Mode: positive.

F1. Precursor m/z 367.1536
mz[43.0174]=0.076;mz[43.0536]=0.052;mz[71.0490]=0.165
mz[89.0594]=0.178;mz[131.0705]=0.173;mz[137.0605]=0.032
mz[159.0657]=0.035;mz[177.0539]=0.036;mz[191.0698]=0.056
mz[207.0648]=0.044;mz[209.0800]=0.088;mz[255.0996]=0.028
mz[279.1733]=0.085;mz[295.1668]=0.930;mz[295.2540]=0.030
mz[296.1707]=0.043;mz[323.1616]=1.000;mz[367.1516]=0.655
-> Losses from the precursor: CO2 to 323.1616. Ion formula probably C20H24NaO5+. A better scan would help confirm this. Eluted at 146 s.

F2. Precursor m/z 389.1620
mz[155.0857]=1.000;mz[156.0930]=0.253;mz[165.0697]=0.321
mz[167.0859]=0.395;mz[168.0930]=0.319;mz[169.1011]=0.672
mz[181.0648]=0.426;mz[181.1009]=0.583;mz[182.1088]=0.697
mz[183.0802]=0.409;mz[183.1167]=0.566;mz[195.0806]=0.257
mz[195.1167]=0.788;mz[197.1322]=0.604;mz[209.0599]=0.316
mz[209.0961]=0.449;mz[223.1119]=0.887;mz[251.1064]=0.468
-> Reads as calcium adduct ion (CaC18H27N3O4+). Eluted at 139 s.

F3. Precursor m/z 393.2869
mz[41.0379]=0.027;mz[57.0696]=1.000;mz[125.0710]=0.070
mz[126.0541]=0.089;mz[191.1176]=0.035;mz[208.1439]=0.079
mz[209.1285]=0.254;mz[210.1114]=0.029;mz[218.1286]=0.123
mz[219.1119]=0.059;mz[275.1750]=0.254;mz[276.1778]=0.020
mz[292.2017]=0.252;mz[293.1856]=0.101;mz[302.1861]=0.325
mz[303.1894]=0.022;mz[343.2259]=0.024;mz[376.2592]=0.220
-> Losses from the precursor: NH3 to 376.2592. [M+NH4]+ of C21H33N3O3, probably CC(C)(C)C(=O)Nc1cc(NC(=O)C(C)(C)C)cc(NC(=O)C(C)(C)C)c1. Eluted at 136 s.
Chance of each structure for C21H33N3O3 [M+NH4]+: CC(C)(C)C(=O)Nc1cc(NC(=O)C(C)(C)C)cc(NC(=O)C(C)(C)C)c1 0.71 | CC(C)(C)C(=O)Nc1cccc(NC(=O)C(C)(C)C)c1NC(=O)C(C)(C)C 0.04 | other 0.25

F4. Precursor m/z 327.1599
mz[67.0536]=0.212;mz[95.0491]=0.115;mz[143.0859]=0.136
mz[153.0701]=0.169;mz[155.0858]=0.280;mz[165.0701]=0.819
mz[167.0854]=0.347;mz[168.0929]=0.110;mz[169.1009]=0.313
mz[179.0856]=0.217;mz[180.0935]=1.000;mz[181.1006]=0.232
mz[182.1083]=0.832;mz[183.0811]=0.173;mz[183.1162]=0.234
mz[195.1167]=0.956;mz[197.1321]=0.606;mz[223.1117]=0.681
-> Losses from the precursor: C5H8O4 to 195.1167, C6H10O4 to 181.1006. Ion formula probably C20H23O4+. Another ion of the same compound would help confirm this. Eluted at 147 s.

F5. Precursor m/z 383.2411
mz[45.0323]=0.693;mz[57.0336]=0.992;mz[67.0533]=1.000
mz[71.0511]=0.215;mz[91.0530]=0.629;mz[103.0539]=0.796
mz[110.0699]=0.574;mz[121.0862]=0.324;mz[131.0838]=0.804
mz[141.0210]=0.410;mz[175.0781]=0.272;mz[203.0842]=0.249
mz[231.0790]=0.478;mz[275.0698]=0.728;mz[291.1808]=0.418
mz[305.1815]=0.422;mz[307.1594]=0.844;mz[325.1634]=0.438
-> Fragments with one fitting formula: 103.0539 C8H7+, 67.0533 C5H7+, 57.0336 C3H5O+. Eluted at 129 s.

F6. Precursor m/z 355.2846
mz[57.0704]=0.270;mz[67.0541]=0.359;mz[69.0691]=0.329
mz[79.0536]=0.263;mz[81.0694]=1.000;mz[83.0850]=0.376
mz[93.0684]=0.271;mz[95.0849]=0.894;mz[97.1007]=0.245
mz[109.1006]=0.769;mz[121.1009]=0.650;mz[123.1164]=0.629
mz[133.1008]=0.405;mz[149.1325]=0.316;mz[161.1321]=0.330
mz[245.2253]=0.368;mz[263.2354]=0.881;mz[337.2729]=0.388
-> Losses from the precursor: H2O to 337.2729. Ion C21H39O4+, likely [M+H]+ of C21H38O4; structure open. Eluted at 130 s.

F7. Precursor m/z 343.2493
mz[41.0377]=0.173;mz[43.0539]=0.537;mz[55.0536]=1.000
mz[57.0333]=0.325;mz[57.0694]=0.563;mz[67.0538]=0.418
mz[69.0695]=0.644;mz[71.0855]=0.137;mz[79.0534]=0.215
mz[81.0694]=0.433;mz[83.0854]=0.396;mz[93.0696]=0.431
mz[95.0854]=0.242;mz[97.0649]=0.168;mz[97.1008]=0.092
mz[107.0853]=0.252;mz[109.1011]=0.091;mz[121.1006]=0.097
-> Ion C19H35O5+, likely [M+H]+ of C19H34O5; structure open. A better scan would help confirm this. Eluted at 128 s.

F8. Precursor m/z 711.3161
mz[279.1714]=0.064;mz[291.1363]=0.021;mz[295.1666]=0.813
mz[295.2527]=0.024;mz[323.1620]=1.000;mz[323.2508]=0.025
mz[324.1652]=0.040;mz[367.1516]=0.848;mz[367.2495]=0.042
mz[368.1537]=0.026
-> Ion formula probably C40H48NaO10+. Eluted at 149 s.

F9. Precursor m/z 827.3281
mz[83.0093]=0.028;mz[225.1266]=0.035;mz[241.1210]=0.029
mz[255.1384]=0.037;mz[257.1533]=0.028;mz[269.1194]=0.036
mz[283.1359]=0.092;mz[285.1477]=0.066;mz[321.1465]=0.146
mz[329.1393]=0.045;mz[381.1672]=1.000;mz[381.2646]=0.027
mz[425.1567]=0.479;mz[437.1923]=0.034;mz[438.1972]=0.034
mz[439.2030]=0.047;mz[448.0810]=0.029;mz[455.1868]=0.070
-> Ion formula probably C44H52NaO14+. Eluted at 139 s.

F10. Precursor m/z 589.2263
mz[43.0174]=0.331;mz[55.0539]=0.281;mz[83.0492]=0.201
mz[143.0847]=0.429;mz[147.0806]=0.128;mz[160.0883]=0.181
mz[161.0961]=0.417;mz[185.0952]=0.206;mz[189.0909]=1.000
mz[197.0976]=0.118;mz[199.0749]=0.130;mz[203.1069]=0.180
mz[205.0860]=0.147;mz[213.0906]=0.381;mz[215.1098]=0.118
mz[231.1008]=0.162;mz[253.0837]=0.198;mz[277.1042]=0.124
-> Ion C28H38NaO12+, likely [M+Na]+ of C28H38O12; structure open. Another ion of the same compound would help confirm this. Eluted at 145 s.

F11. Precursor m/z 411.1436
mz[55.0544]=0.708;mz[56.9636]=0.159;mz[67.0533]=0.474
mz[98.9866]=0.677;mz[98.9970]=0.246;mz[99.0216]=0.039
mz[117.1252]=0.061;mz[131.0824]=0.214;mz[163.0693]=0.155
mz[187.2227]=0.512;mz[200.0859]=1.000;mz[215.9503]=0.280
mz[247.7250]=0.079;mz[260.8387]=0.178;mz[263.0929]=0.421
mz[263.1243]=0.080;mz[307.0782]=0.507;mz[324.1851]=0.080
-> Ion formula probably C21H24NaO7+. A better scan would help confirm this. Some main peaks are unassigned, so the spectrum may be mixed. Eluted at 145 s.

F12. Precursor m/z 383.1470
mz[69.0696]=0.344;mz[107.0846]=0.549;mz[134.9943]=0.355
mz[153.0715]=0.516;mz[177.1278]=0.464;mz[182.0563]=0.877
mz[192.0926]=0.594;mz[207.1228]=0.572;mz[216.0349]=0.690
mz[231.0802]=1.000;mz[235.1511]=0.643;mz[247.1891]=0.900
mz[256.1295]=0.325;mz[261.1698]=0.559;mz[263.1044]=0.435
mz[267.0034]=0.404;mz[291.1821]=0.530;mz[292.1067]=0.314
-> Ion formula C20H24NaO6+; adduct and structure open. A better scan would help confirm this. Eluted at 127 s.

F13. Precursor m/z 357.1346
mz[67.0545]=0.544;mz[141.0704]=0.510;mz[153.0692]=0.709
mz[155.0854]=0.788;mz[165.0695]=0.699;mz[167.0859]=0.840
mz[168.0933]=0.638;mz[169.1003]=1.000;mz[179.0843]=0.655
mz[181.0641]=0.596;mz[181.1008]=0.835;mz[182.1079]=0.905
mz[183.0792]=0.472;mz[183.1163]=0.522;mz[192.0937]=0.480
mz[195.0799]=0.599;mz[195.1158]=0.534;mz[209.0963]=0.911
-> Losses from the precursor: C6H10O5 to 195.0799, C6H8O6 to 181.1008. Ion formula probably C20H21O6+. A better scan would help confirm this. Eluted at 142 s.

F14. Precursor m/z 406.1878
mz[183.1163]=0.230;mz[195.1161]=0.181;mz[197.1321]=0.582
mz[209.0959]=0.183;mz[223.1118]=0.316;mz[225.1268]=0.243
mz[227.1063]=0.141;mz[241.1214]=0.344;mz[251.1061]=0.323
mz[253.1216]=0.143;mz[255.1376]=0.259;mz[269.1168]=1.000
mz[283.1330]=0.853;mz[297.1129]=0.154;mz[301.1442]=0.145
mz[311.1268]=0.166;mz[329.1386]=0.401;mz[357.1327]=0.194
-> Reads as calcium adduct ion (CaC17H34O8+). Eluted at 143 s.

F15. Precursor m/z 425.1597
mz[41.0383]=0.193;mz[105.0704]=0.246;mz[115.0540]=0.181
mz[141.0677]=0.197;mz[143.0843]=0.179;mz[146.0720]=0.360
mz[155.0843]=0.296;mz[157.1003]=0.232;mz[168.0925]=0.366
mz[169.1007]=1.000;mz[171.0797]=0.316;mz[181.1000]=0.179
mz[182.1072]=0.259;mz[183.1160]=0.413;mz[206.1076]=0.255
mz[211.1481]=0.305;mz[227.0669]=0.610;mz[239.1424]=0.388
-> Ion C22H26NaO7+, likely [M+Na]+ of C22H26O7; structure open. Another ion of the same compound would help confirm this. Eluted at 138 s.

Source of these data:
Organism or sample type: Thapsia garganica
Preparation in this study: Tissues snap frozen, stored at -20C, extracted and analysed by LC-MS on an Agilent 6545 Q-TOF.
Data set: Thapsia Chemical Defense
Repository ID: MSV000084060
